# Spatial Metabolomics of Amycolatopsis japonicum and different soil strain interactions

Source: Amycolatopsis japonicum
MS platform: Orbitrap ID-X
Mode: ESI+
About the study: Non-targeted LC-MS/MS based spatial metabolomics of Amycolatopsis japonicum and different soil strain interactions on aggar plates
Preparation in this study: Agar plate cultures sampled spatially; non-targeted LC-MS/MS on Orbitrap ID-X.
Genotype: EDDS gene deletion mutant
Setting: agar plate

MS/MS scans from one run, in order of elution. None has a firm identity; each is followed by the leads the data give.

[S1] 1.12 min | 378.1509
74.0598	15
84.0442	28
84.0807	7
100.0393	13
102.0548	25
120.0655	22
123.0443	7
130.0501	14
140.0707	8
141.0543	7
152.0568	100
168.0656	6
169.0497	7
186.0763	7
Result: Low-mass fragments fit 169.0497 C8H9O4+, 168.0656 C8H10NO3+, 141.0543 C7H9O3+, 140.0707 C7H10NO2+, 130.0501 C5H8NO3+, 123.0443 C7H7O2+, 120.0655 C4H10NO3+, 102.0548 C4H8NO2+, 100.0393 C4H6NO2+, 84.0807 C5H10N+, 84.0442 C4H6NO+, 74.0598 C3H8NO+. Often a marker: 84.0442 (glutamate or glutamine fragment); isomers are possible.

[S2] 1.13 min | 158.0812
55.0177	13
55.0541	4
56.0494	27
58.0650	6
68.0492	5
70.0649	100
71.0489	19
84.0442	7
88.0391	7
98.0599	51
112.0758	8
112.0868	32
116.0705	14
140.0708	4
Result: Likely formula C7H11NO3 ([M+H]+, ion C7H12NO3+).
Fragment ions: 55.0177: C3H3O+; 55.0541: C4H7+; 56.0494: C3H6N+; 58.0650: C3H8N+; 68.0492: C4H6N+ (loss of C3H6O3); 70.0649: C4H8N+ (loss of C3H4O3); 71.0489: C4H7O+ (loss of C3H5NO2); 84.0442: C4H6NO+ (loss of C3H6O2); 88.0391: C3H6NO2+ (loss of C4H6O); 98.0599: C5H8NO+ (loss of C2H4O2); 112.0758: C6H10NO+ (loss of CH2O2); 116.0705: C5H10NO2+ (loss of C2H2O); 140.0708: C7H10NO2+ (loss of H2O)

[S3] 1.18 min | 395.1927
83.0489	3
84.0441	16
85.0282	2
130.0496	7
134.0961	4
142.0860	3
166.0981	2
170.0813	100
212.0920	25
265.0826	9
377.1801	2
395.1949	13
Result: Likely formula C18H26N4O6 ([M+H]+, ion C18H27N4O6+).
Fragment ions: 84.0441: C4H6NO+; 130.0496: C5H8NO3+; 134.0961: C9H12N+; 170.0813: C8H12NO3+; 212.0920: C10H14NO4+; 265.0826: C12H13N2O5+; 395.1949: precursor
